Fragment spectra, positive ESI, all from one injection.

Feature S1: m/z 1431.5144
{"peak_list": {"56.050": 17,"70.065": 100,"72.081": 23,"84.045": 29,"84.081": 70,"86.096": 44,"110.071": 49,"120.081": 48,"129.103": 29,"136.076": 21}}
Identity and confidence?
By mass alone: 136.076 C8H10NO+, 129.103 C6H13N2O+, 120.081 C8H10N+, 110.071 C5H8N3+, 86.096 C5H12N+, 84.081 C5H10N+, 84.045 C4H6NO+, 72.081 C4H10N+, 70.065 C4H8N+, 56.050 C3H6N+. Often a marker: 136.076 (tyrosine immonium), 120.081 (phenylalanine immonium), 110.071 (histidine immonium); isomers are possible. Retention 300 s.

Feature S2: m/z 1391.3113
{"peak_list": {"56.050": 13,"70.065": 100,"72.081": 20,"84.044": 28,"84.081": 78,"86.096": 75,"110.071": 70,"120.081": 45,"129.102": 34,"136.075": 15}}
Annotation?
By mass alone: 136.075 C8H10NO+, 129.102 C6H13N2O+, 120.081 C8H10N+, 110.071 C5H8N3+, 86.096 C5H12N+, 84.081 C5H10N+, 84.044 C4H6NO+, 72.081 C4H10N+, 70.065 C4H8N+, 56.050 C3H6N+. Often a marker: 136.075 (tyrosine immonium), 120.081 (phenylalanine immonium), 110.071 (histidine immonium); isomers are possible. Retention 280 s.

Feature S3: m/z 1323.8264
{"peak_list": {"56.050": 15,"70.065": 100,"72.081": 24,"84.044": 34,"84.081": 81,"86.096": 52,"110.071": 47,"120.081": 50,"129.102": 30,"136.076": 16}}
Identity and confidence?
By mass alone: 136.076 C8H10NO+, 129.102 C6H13N2O+, 120.081 C8H10N+, 110.071 C5H8N3+, 86.096 C5H12N+, 84.081 C5H10N+, 84.044 C4H6NO+, 72.081 C4H10N+, 70.065 C4H8N+, 56.050 C3H6N+. Often a marker: 136.076 (tyrosine immonium), 120.081 (phenylalanine immonium), 110.071 (histidine immonium); isomers are possible. Retention 303 s.

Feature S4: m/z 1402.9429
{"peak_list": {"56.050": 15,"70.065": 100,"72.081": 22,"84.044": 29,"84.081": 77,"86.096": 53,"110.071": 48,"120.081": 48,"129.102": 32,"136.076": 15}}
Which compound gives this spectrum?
By mass alone: 136.076 C8H10NO+, 129.102 C6H13N2O+, 120.081 C8H10N+, 110.071 C5H8N3+, 86.096 C5H12N+, 84.081 C5H10N+, 84.044 C4H6NO+, 72.081 C4H10N+, 70.065 C4H8N+, 56.050 C3H6N+. Often a marker: 120.081 (phenylalanine immonium), 110.071 (histidine immonium), 86.096 (leucine or isoleucine immonium); isomers are possible. Retention 291 s.

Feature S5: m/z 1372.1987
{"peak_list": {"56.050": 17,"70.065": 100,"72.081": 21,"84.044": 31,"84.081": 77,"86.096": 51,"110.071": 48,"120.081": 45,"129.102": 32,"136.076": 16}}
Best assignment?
By mass alone: 136.076 C8H10NO+, 129.102 C6H13N2O+, 120.081 C8H10N+, 110.071 C5H8N3+, 86.096 C5H12N+, 84.081 C5H10N+, 84.044 C4H6NO+, 72.081 C4H10N+, 70.065 C4H8N+, 56.050 C3H6N+. Often a marker: 136.076 (tyrosine immonium), 120.081 (phenylalanine immonium), 110.071 (histidine immonium); isomers are possible. Retention 284 s.

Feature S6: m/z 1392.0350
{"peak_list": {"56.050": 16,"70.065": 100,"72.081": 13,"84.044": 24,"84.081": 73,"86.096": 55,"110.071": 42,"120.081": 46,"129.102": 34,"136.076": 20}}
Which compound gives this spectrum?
By mass alone: 136.076 C8H10NO+, 129.102 C6H13N2O+, 120.081 C8H10N+, 110.071 C5H8N3+, 86.096 C5H12N+, 84.081 C5H10N+, 84.044 C4H6NO+, 72.081 C4H10N+, 70.065 C4H8N+, 56.050 C3H6N+. Often a marker: 136.076 (tyrosine immonium), 120.081 (phenylalanine immonium), 110.071 (histidine immonium); isomers are possible. Retention 298 s.

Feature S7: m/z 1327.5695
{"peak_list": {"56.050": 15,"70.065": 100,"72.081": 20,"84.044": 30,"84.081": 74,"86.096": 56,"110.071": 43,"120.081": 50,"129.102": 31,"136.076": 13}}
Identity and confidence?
By mass alone: 136.076 C8H10NO+, 129.102 C6H13N2O+, 120.081 C8H10N+, 110.071 C5H8N3+, 86.096 C5H12N+, 84.081 C5H10N+, 84.044 C4H6NO+, 72.081 C4H10N+, 70.065 C4H8N+, 56.050 C3H6N+. Often a marker: 120.081 (phenylalanine immonium), 110.071 (histidine immonium), 86.096 (leucine or isoleucine immonium); isomers are possible. Retention 285 s.

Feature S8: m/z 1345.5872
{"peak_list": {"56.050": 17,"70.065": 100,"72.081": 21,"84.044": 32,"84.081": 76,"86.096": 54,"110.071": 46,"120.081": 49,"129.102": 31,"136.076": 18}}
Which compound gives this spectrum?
By mass alone: 136.076 C8H10NO+, 129.102 C6H13N2O+, 120.081 C8H10N+, 110.071 C5H8N3+, 86.096 C5H12N+, 84.081 C5H10N+, 84.044 C4H6NO+, 72.081 C4H10N+, 70.065 C4H8N+, 56.050 C3H6N+. Often a marker: 136.076 (tyrosine immonium), 120.081 (phenylalanine immonium), 110.071 (histidine immonium); isomers are possible. Retention 295 s.

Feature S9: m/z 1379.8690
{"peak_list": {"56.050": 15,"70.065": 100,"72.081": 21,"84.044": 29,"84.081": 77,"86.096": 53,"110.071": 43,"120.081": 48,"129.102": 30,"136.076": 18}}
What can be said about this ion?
By mass alone: 136.076 C8H10NO+, 129.102 C6H13N2O+, 120.081 C8H10N+, 110.071 C5H8N3+, 86.096 C5H12N+, 84.081 C5H10N+, 84.044 C4H6NO+, 72.081 C4H10N+, 70.065 C4H8N+, 56.050 C3H6N+. Often a marker: 136.076 (tyrosine immonium), 120.081 (phenylalanine immonium), 110.071 (histidine immonium); isomers are possible. Retention 303 s.

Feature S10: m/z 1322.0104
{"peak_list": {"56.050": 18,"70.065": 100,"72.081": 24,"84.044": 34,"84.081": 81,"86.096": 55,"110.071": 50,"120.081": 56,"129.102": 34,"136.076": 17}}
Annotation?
By mass alone: 136.076 C8H10NO+, 129.102 C6H13N2O+, 120.081 C8H10N+, 110.071 C5H8N3+, 86.096 C5H12N+, 84.081 C5H10N+, 84.044 C4H6NO+, 72.081 C4H10N+, 70.065 C4H8N+, 56.050 C3H6N+. Often a marker: 136.076 (tyrosine immonium), 120.081 (phenylalanine immonium), 110.071 (histidine immonium); isomers are possible. Retention 283 s.

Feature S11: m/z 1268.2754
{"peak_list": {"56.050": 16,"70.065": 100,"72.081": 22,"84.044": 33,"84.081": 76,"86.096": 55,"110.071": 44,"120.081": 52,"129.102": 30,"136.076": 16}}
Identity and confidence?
By mass alone: 136.076 C8H10NO+, 129.102 C6H13N2O+, 120.081 C8H10N+, 110.071 C5H8N3+, 86.096 C5H12N+, 84.081 C5H10N+, 84.044 C4H6NO+, 72.081 C4H10N+, 70.065 C4H8N+, 56.050 C3H6N+. Often a marker: 136.076 (tyrosine immonium), 120.081 (phenylalanine immonium), 110.071 (histidine immonium); isomers are possible. Retention 285 s.

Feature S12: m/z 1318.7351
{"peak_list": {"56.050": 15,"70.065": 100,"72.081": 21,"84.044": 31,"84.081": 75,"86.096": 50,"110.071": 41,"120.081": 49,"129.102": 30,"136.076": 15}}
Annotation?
By mass alone: 136.076 C8H10NO+, 129.102 C6H13N2O+, 120.081 C8H10N+, 110.071 C5H8N3+, 86.096 C5H12N+, 84.081 C5H10N+, 84.044 C4H6NO+, 72.081 C4H10N+, 70.065 C4H8N+, 56.050 C3H6N+. Often a marker: 136.076 (tyrosine immonium), 120.081 (phenylalanine immonium), 110.071 (histidine immonium); isomers are possible. Retention 290 s.

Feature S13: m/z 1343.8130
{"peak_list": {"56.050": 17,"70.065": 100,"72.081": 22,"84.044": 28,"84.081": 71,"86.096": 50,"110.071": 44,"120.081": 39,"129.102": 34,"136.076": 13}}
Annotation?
By mass alone: 136.076 C8H10NO+, 129.102 C6H13N2O+, 120.081 C8H10N+, 110.071 C5H8N3+, 86.096 C5H12N+, 84.081 C5H10N+, 84.044 C4H6NO+, 72.081 C4H10N+, 70.065 C4H8N+, 56.050 C3H6N+. Often a marker: 120.081 (phenylalanine immonium), 110.071 (histidine immonium), 86.096 (leucine or isoleucine immonium); isomers are possible. Retention 284 s.

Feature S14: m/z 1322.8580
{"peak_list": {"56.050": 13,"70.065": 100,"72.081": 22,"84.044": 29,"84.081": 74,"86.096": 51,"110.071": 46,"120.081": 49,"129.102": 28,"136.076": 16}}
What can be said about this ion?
By mass alone: 136.076 C8H10NO+, 129.102 C6H13N2O+, 120.081 C8H10N+, 110.071 C5H8N3+, 86.096 C5H12N+, 84.081 C5H10N+, 84.044 C4H6NO+, 72.081 C4H10N+, 70.065 C4H8N+, 56.050 C3H6N+. Often a marker: 136.076 (tyrosine immonium), 120.081 (phenylalanine immonium), 110.071 (histidine immonium); isomers are possible. Retention 293 s.

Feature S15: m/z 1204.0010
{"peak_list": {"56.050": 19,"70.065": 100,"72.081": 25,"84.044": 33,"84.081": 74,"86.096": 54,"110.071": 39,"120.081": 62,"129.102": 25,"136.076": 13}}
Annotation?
By mass alone: 136.076 C8H10NO+, 129.102 C6H13N2O+, 120.081 C8H10N+, 110.071 C5H8N3+, 86.096 C5H12N+, 84.081 C5H10N+, 84.044 C4H6NO+, 72.081 C4H10N+, 70.065 C4H8N+, 56.050 C3H6N+. Often a marker: 120.081 (phenylalanine immonium), 110.071 (histidine immonium), 86.096 (leucine or isoleucine immonium); isomers are possible. Retention 283 s.

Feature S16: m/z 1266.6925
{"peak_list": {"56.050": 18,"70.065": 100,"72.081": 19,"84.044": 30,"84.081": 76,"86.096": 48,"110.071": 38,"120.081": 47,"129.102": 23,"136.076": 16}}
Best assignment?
By mass alone: 136.076 C8H10NO+, 129.102 C6H13N2O+, 120.081 C8H10N+, 110.071 C5H8N3+, 86.096 C5H12N+, 84.081 C5H10N+, 84.044 C4H6NO+, 72.081 C4H10N+, 70.065 C4H8N+, 56.050 C3H6N+. Often a marker: 136.076 (tyrosine immonium), 120.081 (phenylalanine immonium), 110.071 (histidine immonium); isomers are possible. Retention 311 s.

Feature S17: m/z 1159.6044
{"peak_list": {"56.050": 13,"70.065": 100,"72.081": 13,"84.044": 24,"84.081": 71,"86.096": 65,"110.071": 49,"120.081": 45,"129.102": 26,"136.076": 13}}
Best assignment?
By mass alone: 136.076 C8H10NO+, 129.102 C6H13N2O+, 120.081 C8H10N+, 110.071 C5H8N3+, 86.096 C5H12N+, 84.081 C5H10N+, 84.044 C4H6NO+, 72.081 C4H10N+, 70.065 C4H8N+, 56.050 C3H6N+. Often a marker: 120.081 (phenylalanine immonium), 110.071 (histidine immonium), 86.096 (leucine or isoleucine immonium); isomers are possible. Retention 280 s.

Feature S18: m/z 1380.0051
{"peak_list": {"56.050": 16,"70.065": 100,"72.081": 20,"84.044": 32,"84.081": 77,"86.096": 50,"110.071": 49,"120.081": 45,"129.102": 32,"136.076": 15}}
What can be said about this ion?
By mass alone: 136.076 C8H10NO+, 129.102 C6H13N2O+, 120.081 C8H10N+, 110.071 C5H8N3+, 86.096 C5H12N+, 84.081 C5H10N+, 84.044 C4H6NO+, 72.081 C4H10N+, 70.065 C4H8N+, 56.050 C3H6N+. Often a marker: 120.081 (phenylalanine immonium), 110.071 (histidine immonium), 86.096 (leucine or isoleucine immonium); isomers are possible. Retention 296 s.

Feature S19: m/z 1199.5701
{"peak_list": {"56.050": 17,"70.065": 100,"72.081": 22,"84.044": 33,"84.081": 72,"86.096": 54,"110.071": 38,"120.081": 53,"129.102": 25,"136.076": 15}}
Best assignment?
Ion formula probably C58H79N12O16+. (p = 0.54). Retention 291 s.
Peaks:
56.050: C3H6N+
70.065: C4H8N+
72.081: C4H10N+
84.044: C4H6NO+
84.081: C5H10N+
86.096: C5H12N+
110.071: C5H8N3+
120.081: C8H10N+
129.102: C6H13N2O+
136.076: C8H10NO+

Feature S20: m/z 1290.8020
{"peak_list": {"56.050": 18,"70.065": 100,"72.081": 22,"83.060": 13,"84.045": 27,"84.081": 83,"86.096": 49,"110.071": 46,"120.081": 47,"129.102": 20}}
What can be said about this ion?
By mass alone: 129.102 C6H13N2O+, 120.081 C8H10N+, 110.071 C5H8N3+, 86.096 C5H12N+, 84.081 C5H10N+, 84.045 C4H6NO+, 83.060 C4H7N2+, 72.081 C4H10N+, 70.065 C4H8N+, 56.050 C3H6N+. Often a marker: 120.081 (phenylalanine immonium), 110.071 (histidine immonium), 86.096 (leucine or isoleucine immonium); isomers are possible. Retention 289 s.

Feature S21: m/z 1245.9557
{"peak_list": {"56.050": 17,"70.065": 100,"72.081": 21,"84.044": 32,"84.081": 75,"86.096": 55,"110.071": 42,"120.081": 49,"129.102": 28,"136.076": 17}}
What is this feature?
By mass alone: 136.076 C8H10NO+, 129.102 C6H13N2O+, 120.081 C8H10N+, 110.071 C5H8N3+, 86.096 C5H12N+, 84.081 C5H10N+, 84.044 C4H6NO+, 72.081 C4H10N+, 70.065 C4H8N+, 56.050 C3H6N+. Often a marker: 136.076 (tyrosine immonium), 120.081 (phenylalanine immonium), 110.071 (histidine immonium); isomers are possible. Retention 299 s.

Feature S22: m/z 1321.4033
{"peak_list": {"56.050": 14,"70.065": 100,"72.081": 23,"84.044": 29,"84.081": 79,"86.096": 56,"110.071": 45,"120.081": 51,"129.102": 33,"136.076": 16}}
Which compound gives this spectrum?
By mass alone: 136.076 C8H10NO+, 129.102 C6H13N2O+, 120.081 C8H10N+, 110.071 C5H8N3+, 86.096 C5H12N+, 84.081 C5H10N+, 84.044 C4H6NO+, 72.081 C4H10N+, 70.065 C4H8N+, 56.050 C3H6N+. Often a marker: 136.076 (tyrosine immonium), 120.081 (phenylalanine immonium), 110.071 (histidine immonium); isomers are possible. Retention 301 s.

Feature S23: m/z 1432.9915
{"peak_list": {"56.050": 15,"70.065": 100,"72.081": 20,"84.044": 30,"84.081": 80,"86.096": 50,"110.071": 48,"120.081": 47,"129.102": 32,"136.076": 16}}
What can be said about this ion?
By mass alone: 136.076 C8H10NO+, 129.102 C6H13N2O+, 120.081 C8H10N+, 110.071 C5H8N3+, 86.096 C5H12N+, 84.081 C5H10N+, 84.044 C4H6NO+, 72.081 C4H10N+, 70.065 C4H8N+, 56.050 C3H6N+. Often a marker: 136.076 (tyrosine immonium), 120.081 (phenylalanine immonium), 110.071 (histidine immonium); isomers are possible. Retention 309 s.

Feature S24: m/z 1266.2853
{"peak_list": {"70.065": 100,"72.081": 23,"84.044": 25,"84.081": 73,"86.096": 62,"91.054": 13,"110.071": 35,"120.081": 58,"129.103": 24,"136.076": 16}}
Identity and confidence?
By mass alone: 136.076 C8H10NO+, 129.103 C6H13N2O+, 120.081 C8H10N+, 110.071 C5H8N3+, 91.054 C7H7+, 86.096 C5H12N+, 84.081 C5H10N+, 84.044 C4H6NO+, 72.081 C4H10N+, 70.065 C4H8N+. Often a marker: 136.076 (tyrosine immonium), 120.081 (phenylalanine immonium), 110.071 (histidine immonium); isomers are possible. Retention 284 s.

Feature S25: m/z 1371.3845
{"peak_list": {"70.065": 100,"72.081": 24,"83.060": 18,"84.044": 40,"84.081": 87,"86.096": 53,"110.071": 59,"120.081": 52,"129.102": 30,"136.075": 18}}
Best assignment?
By mass alone: 136.075 C8H10NO+, 129.102 C6H13N2O+, 120.081 C8H10N+, 110.071 C5H8N3+, 86.096 C5H12N+, 84.081 C5H10N+, 84.044 C4H6NO+, 83.060 C4H7N2+, 72.081 C4H10N+, 70.065 C4H8N+. Often a marker: 136.075 (tyrosine immonium), 120.081 (phenylalanine immonium), 110.071 (histidine immonium); isomers are possible. Retention 292 s.

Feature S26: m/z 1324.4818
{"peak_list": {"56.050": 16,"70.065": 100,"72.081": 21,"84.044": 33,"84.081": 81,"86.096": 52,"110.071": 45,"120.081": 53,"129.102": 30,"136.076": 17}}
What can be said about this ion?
By mass alone: 136.076 C8H10NO+, 129.102 C6H13N2O+, 120.081 C8H10N+, 110.071 C5H8N3+, 86.096 C5H12N+, 84.081 C5H10N+, 84.044 C4H6NO+, 72.081 C4H10N+, 70.065 C4H8N+, 56.050 C3H6N+. Often a marker: 136.076 (tyrosine immonium), 120.081 (phenylalanine immonium), 110.071 (histidine immonium); isomers are possible. Retention 289 s.

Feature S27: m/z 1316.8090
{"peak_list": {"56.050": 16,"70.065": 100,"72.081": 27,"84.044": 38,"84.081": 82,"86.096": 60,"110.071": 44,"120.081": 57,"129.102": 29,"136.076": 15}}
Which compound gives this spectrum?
By mass alone: 136.076 C8H10NO+, 129.102 C6H13N2O+, 120.081 C8H10N+, 110.071 C5H8N3+, 86.096 C5H12N+, 84.081 C5H10N+, 84.044 C4H6NO+, 72.081 C4H10N+, 70.065 C4H8N+, 56.050 C3H6N+. Often a marker: 120.081 (phenylalanine immonium), 110.071 (histidine immonium), 86.096 (leucine or isoleucine immonium); isomers are possible. Retention 289 s.

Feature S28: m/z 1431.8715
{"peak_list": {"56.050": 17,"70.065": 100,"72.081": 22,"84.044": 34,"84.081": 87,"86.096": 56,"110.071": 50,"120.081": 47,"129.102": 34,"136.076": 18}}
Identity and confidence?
By mass alone: 136.076 C8H10NO+, 129.102 C6H13N2O+, 120.081 C8H10N+, 110.071 C5H8N3+, 86.096 C5H12N+, 84.081 C5H10N+, 84.044 C4H6NO+, 72.081 C4H10N+, 70.065 C4H8N+, 56.050 C3H6N+. Often a marker: 136.076 (tyrosine immonium), 120.081 (phenylalanine immonium), 110.071 (histidine immonium); isomers are possible. Retention 310 s.

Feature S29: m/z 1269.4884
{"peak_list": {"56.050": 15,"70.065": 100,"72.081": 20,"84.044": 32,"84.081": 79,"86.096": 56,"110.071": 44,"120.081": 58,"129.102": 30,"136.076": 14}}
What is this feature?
By mass alone: 136.076 C8H10NO+, 129.102 C6H13N2O+, 120.081 C8H10N+, 110.071 C5H8N3+, 86.096 C5H12N+, 84.081 C5H10N+, 84.044 C4H6NO+, 72.081 C4H10N+, 70.065 C4H8N+, 56.050 C3H6N+. Often a marker: 120.081 (phenylalanine immonium), 110.071 (histidine immonium), 86.096 (leucine or isoleucine immonium); isomers are possible. Retention 296 s.

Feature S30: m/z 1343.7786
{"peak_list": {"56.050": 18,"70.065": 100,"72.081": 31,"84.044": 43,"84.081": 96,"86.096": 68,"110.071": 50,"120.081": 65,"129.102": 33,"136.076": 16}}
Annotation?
Ion C60H107N14O20+, likely [2M+H]+ of C30H53N7O10; structure open. This ion alone may not settle the call. (p = 0.90). Retention 286 s.
Peaks:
56.050: C3H6N+
70.065: C4H8N+
72.081: C4H10N+
84.044: C4H6NO+
84.081: C5H10N+
86.096: C5H12N+
110.071: C5H8N3+
120.081: C8H10N+
129.102: C6H13N2O+
136.076: C8H10NO+

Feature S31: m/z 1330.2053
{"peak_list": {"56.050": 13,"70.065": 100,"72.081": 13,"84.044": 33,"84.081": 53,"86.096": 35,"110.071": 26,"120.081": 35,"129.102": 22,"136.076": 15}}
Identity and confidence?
By mass alone: 136.076 C8H10NO+, 129.102 C6H13N2O+, 120.081 C8H10N+, 110.071 C5H8N3+, 86.096 C5H12N+, 84.081 C5H10N+, 84.044 C4H6NO+, 72.081 C4H10N+, 70.065 C4H8N+, 56.050 C3H6N+. Often a marker: 136.076 (tyrosine immonium), 120.081 (phenylalanine immonium), 110.071 (histidine immonium); isomers are possible. Retention 296 s.

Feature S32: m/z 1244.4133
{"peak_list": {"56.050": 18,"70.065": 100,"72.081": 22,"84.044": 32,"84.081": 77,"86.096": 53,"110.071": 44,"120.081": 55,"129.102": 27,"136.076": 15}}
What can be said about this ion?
By mass alone: 136.076 C8H10NO+, 129.102 C6H13N2O+, 120.081 C8H10N+, 110.071 C5H8N3+, 86.096 C5H12N+, 84.081 C5H10N+, 84.044 C4H6NO+, 72.081 C4H10N+, 70.065 C4H8N+, 56.050 C3H6N+. Often a marker: 136.076 (tyrosine immonium), 120.081 (phenylalanine immonium), 110.071 (histidine immonium); isomers are possible. Retention 294 s.

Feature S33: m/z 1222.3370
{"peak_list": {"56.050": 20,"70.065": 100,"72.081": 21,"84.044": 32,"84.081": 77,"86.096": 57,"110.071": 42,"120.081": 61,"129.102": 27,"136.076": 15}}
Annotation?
By mass alone: 136.076 C8H10NO+, 129.102 C6H13N2O+, 120.081 C8H10N+, 110.071 C5H8N3+, 86.096 C5H12N+, 84.081 C5H10N+, 84.044 C4H6NO+, 72.081 C4H10N+, 70.065 C4H8N+, 56.050 C3H6N+. Often a marker: 120.081 (phenylalanine immonium), 110.071 (histidine immonium), 86.096 (leucine or isoleucine immonium); isomers are possible. Retention 294 s.

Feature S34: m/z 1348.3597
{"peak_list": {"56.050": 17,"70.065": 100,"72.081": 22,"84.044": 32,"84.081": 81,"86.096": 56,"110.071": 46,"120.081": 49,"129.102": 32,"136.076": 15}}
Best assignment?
By mass alone: 136.076 C8H10NO+, 129.102 C6H13N2O+, 120.081 C8H10N+, 110.071 C5H8N3+, 86.096 C5H12N+, 84.081 C5H10N+, 84.044 C4H6NO+, 72.081 C4H10N+, 70.065 C4H8N+, 56.050 C3H6N+. Often a marker: 136.076 (tyrosine immonium), 120.081 (phenylalanine immonium), 110.071 (histidine immonium); isomers are possible. Retention 290 s.

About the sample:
Species: Mus musculus
MS platform: Q Exactive
Preparation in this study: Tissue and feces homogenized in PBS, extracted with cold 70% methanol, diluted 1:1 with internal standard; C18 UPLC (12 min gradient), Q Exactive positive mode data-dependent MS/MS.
Material: blood serum
Genotype: wild type
Extract: 70% methanol
Study: BAAT knockout mouse metabolome
Tags: Mouse, bile acid, BAAT
Accession: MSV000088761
